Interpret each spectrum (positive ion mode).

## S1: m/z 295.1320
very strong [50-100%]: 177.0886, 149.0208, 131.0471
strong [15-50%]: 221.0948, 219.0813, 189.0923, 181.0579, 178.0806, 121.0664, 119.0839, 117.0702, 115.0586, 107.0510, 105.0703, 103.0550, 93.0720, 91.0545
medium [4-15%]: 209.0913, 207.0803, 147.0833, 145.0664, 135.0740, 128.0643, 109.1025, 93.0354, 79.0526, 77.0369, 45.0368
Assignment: Best ion formula, uncertain: C19H19O3+. Another ion of the same compound would help confirm this. Much of the strong signal is not assigned to this ion. RT = 335 s

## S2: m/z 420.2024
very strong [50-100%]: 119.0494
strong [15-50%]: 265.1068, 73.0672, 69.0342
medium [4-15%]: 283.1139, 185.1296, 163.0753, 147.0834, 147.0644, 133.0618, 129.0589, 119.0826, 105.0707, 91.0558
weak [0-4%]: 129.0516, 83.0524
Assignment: Best ion formula, uncertain: C22H30NO7+. Confidence 0.84. RT = 340 s.
Fragment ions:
  265.1068 C14H17O5+
  163.0753 C10H11O2+
  147.0644 C6H11O4+
  119.0494 C8H7O+
  105.0707 C8H9+
  91.0558 C7H7+
  69.0342 C4H5O+

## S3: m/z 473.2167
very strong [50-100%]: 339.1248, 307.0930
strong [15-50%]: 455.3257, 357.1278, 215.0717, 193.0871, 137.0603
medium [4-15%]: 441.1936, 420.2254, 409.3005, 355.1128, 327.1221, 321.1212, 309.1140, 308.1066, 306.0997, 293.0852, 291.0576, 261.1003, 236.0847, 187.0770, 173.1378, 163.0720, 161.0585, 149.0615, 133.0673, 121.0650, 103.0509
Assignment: Best ion formula, uncertain: C26H33O8+. Confidence 0.77. RT = 340 s.
Fragment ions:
  441.1936 C25H29O7+ (loss of CH4O)
  339.1248 C20H19O5+
  327.1221 C19H19O5+
  309.1140 C19H17O4+
  215.0717 C13H11O3+
  193.0871 C11H13O3+
  187.0770 C12H11O2+
  161.0585 C10H9O2+
  149.0615 C9H9O2+
  137.0603 C8H9O2+
  121.0650 C8H9O+

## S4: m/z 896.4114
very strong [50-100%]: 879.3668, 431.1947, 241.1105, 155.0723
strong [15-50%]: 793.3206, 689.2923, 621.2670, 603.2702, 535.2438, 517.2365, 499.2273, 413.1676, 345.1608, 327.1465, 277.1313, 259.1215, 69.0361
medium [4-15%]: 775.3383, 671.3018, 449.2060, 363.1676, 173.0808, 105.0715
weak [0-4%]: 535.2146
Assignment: Best ion formula, uncertain: C40H66NO21+. A better scan would help confirm this. Confidence 0.89. RT = 339 s.
Fragment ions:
  793.3206 C35H53O20+
  775.3383 C36H55O18+
  689.2923 C28H49O19+
  671.3018 C25H51O20+
  621.2670 C24H45O18+
  603.2702 C28H43O14+
  535.2438 C24H39O13+
  413.1676 C16H29O12+
  363.1676 C16H27O9+
  345.1608 C27H21+
  173.0808 C8H13O4+
  105.0715 C8H9+

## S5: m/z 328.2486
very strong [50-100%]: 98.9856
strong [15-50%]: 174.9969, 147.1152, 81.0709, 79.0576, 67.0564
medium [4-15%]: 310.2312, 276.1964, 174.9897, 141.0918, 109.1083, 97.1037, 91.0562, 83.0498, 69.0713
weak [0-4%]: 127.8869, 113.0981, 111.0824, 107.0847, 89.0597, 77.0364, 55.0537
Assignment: Best ion formula, uncertain: C18H34NO4+. A better scan would help confirm this. Much of the strong signal is not assigned to this ion. RT = 336 s

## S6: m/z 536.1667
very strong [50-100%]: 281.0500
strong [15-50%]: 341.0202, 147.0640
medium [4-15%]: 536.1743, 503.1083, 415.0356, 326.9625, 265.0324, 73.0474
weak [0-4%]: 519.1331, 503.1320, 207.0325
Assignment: Likely siloxane background ion. Confidence 0.95. RT = 334 s

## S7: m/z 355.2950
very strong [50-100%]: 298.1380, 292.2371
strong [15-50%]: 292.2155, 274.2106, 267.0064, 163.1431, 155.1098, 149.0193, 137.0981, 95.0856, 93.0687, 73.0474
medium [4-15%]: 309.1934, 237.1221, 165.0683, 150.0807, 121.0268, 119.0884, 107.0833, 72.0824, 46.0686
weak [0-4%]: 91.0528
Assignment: Fragments with one fitting formula: 163.1431 C7H19N2O2+, 72.0824 C4H10N+. RT = 337 s

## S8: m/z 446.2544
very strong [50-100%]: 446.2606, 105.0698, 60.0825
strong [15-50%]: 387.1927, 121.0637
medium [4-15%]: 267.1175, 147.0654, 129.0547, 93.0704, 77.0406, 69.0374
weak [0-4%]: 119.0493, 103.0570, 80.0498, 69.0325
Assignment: Fragments with one fitting formula: 93.0704 C7H9+, 60.0825 C3H10N+. RT = 325 s

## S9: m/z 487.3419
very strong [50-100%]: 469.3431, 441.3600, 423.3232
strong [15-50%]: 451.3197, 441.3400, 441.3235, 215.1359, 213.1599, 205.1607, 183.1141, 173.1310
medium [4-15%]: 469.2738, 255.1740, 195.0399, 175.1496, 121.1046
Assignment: Best ion formula, uncertain: C30H47O5+. Much of the strong signal is not assigned to this ion. RT = 334 s

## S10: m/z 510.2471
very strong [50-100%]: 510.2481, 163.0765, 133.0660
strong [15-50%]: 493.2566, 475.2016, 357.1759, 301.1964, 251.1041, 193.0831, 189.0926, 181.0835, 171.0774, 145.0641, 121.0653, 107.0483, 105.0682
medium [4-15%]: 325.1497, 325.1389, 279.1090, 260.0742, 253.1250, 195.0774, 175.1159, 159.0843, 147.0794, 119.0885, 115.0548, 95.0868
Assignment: Composition C29H36NO7+; not identified further. A better scan would help confirm this. Confidence 0.96. RT = 334 s.
Fragment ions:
  510.2481 C29H36NO7+ (precursor)
  301.1964 C23H25+
  260.0742 C10H14NO7+
  253.1250 C17H17O2+
  189.0926 C12H13O2+
  163.0765 C10H11O2+
  147.0794 C10H11O+
  145.0641 C10H9O+
  133.0660 C9H9O+
  121.0653 C8H9O+
  115.0548 C9H7+
  107.0483 C7H7O+
  95.0868 C7H11+

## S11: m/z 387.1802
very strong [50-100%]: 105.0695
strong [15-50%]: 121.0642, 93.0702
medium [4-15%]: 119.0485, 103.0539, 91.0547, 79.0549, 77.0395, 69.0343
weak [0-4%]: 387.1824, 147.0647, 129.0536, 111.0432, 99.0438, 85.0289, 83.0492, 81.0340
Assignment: C22H27O6+; most likely C22H26O6 as [M+H]+. No structure assigned. Confidence 0.71. RT = 326 s.
Fragment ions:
  387.1824 C22H27O6+ (precursor)
  121.0642 C8H9O+
  119.0485 C8H7O+
  105.0695 C8H9+
  103.0539 C8H7+
  93.0702 C7H9+
  91.0547 C7H7+
  79.0549 C6H7+
  77.0395 C6H5+
  69.0343 C4H5O+
Possible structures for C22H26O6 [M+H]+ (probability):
  Cc1ccc(C2OC3COC(c4ccc(C)cc4)OC3C(C(O)CO)O2)cc1 0.34
  Cc1ccccc1C1(C)OC2COC(c3ccccc3)OC2C(C(O)CO)O1 0.11
  Cc1ccc(C2OCC(C(O)C(O)C3COC(c4ccc(C)cc4)O3)O2)cc1 0.06
  CC1(c2ccccc2)OC2COC(C)(c3ccccc3)OC2C(C(O)CO)O1 0.05
  Cc1ccc(C2OCC(C3OC(c4ccc(C)cc4)OC3C(O)CO)O2)cc1 0.04
  none of these 0.40

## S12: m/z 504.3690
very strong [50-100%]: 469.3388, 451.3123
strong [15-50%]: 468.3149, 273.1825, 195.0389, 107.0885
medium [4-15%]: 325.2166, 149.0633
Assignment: Best ion formula, uncertain: C30H50NO5+. Another ion of the same compound would help confirm this. RT = 337 s

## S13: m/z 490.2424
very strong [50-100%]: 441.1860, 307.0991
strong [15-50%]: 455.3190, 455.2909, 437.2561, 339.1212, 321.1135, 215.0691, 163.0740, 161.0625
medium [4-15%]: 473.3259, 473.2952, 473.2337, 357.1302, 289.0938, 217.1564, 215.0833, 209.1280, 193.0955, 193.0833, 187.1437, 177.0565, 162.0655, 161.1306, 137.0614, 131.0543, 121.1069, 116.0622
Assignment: Composition C26H36NO8+; not identified further. A better scan would help confirm this. Much of the strong signal is not assigned to this ion. RT = 340 s

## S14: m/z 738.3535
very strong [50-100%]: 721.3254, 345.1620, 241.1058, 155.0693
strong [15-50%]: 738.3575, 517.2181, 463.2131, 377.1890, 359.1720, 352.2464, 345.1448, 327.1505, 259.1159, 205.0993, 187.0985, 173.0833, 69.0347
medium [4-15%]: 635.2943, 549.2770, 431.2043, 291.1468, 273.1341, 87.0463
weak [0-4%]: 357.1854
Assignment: Formula candidates: C46H48N3O6+, score 0.18. Losses from the precursor: NH3 to 721.3254. RT = 335 s

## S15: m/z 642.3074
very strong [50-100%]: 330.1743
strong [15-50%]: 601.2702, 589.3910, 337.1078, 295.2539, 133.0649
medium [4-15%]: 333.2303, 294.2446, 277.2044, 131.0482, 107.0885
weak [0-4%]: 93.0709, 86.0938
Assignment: Composition C38H44NO8+; not identified further. Another ion of the same compound would help confirm this. RT = 337 s

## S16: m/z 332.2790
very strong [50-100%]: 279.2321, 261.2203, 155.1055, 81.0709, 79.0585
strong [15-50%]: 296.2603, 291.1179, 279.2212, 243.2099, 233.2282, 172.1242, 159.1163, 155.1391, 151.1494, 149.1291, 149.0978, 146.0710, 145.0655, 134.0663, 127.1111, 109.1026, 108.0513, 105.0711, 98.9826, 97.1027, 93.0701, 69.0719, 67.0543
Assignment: Best ion formula, uncertain: C18H38NO4+. A better scan would help confirm this. Confidence 0.82. RT = 335 s.
Fragment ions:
  296.2603 C18H34NO2+ (loss of 2 H2O)
  279.2321 C18H31O2+ (loss of 2 H2O + NH3)
  261.2203 C18H29O+ (loss of H9NO3)
  243.2099 C18H27+ (loss of H11NO4)
  233.2282 C17H29+ (loss of CH9NO4)
  159.1163 C12H15+
  155.1055 C9H15O2+
  151.1494 C11H19+
  149.0978 C10H13O+
  127.1111 C8H15O+
  109.1026 C8H13+
  105.0711 C8H9+
  97.1027 C7H13+
  93.0701 C7H9+
  81.0709 C6H9+
  67.0543 C5H7+

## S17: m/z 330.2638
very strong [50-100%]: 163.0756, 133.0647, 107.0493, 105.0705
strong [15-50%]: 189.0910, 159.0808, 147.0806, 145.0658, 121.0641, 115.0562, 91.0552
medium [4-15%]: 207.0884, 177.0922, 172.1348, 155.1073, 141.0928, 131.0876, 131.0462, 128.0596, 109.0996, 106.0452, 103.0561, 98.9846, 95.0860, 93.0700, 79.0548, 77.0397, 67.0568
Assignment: Best ion formula, uncertain: C18H36NO4+. Confidence 0.77. RT = 339 s.
Fragment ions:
  177.0922 C11H13O2+
  172.1348 C9H18NO2+
  163.0756 C10H11O2+
  159.0808 C11H11O+
  155.1073 C9H15O2+
  147.0806 C10H11O+
  145.0658 C10H9O+
  141.0928 C8H13O2+
  133.0647 C9H9O+
  121.0641 C8H9O+
  107.0493 C7H7O+
  105.0705 C8H9+
  95.0860 C7H11+
  93.0700 C7H9+
  91.0552 C7H7+
  79.0548 C6H7+
  77.0397 C6H5+

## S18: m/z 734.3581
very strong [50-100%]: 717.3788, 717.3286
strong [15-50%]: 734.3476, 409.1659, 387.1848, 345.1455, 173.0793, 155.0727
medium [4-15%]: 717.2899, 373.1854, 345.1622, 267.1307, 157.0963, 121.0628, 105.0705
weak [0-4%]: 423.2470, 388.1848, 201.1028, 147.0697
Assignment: Losses from the precursor: NH3 to 717.3286. Fragments with one fitting formula: 105.0705 C8H9+. RT = 331 s

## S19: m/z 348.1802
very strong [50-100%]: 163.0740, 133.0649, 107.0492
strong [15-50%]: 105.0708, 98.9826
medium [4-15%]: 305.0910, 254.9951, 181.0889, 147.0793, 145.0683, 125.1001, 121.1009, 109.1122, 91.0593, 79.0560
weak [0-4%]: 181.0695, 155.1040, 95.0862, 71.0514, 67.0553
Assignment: C19H26NO5+; most likely C19H22O5 as [M+NH4]+. No structure assigned. Confidence 0.88. RT = 331 s.
Fragment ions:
  163.0740 C10H11O2+
  147.0793 C10H11O+
  133.0649 C9H9O+
  121.1009 C9H13+
  107.0492 C7H7O+
  105.0708 C8H9+
  79.0560 C6H7+
Possible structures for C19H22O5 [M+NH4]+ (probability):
  OCC(O)COc1ccc(Cc2ccc(OCC3CO3)cc2)cc1 0.10
  none of these 0.90

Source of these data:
Source given for the study: unidentified soil organisms
Acquired on: TripleTOF 5600
Study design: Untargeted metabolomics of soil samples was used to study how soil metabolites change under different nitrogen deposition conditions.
Sample metadata: method: positive mode, TripleTOF 5600; material: soil
Project: Nitrogen deposition soil samples
Tags: untargeted soil metabolomics
